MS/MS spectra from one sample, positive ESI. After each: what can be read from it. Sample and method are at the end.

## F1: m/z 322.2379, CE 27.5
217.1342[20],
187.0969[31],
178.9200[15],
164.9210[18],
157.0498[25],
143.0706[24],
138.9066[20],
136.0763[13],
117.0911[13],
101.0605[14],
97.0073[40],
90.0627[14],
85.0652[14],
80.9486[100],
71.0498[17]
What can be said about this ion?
Tentative composition C19H32NO3+. Much of the strong signal is not assigned to this ion. The spectrum may be mixed. Retention time: 81 s.

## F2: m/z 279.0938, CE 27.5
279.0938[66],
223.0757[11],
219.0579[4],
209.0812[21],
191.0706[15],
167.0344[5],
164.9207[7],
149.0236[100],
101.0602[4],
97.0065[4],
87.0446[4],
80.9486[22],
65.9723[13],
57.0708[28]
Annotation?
Tentative composition C18H16OP+. Much of the strong signal is not assigned to this ion. The spectrum may be mixed. Retention time: 80 s.

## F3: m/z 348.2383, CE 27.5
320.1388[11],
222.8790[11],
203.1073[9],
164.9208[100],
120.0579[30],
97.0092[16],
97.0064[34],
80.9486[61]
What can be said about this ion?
Tentative composition C17H34NO6+. The call may need more than this one scan. Much of the strong signal is not assigned to this ion. Retention time: 82 s.

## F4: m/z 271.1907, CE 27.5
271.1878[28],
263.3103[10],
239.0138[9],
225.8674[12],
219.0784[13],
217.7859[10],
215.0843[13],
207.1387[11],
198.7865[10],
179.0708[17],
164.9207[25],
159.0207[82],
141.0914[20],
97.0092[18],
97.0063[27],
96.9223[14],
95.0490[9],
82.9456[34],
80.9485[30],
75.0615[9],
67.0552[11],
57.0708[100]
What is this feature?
Tentative composition C15H27O4+. The call may need more than this one scan. The spectrum may be mixed. Retention time: 78 s.

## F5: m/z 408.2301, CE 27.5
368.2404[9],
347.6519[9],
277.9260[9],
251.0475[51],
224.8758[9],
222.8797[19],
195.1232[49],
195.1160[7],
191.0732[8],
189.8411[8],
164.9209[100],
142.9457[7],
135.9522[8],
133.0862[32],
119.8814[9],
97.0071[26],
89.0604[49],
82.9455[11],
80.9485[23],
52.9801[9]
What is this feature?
By mass alone: 133.0862 C6H13O3+, 89.0604 C4H9O2+. The spectrum may be mixed. Retention time: 80 s.

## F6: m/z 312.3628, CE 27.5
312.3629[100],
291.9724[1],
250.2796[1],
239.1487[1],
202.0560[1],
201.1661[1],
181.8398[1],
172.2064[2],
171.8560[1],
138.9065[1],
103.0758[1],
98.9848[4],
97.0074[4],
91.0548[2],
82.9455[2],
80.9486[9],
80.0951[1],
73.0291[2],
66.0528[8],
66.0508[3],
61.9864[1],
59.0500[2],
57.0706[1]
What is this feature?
Tentative composition C21H46N+. The call may need more than this one scan. Retention time: 79 s.

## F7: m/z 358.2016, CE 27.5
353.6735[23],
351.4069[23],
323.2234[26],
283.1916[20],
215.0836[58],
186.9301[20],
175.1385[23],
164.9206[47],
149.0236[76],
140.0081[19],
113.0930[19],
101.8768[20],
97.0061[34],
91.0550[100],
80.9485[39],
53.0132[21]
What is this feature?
Tentative composition C21H28NO4+. Much of the strong signal is not assigned to this ion. Retention time: 79 s.

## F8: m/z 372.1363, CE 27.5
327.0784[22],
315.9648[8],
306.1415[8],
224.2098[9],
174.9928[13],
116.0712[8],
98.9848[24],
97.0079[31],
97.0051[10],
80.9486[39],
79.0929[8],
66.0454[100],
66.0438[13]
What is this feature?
By mass alone: 116.0712 C5H10NO2+. The spectrum may be mixed. Retention time: 79 s.

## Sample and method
Sample origin: Homo sapiens
Acquired on: Thermo Q Exactive Orbitrap
Strain: TERT-hWA
Treatment: adipogenic differentiation cocktail
Extract: hexane phase
Material: Adipocyte spheroids
Time: day 19
Method: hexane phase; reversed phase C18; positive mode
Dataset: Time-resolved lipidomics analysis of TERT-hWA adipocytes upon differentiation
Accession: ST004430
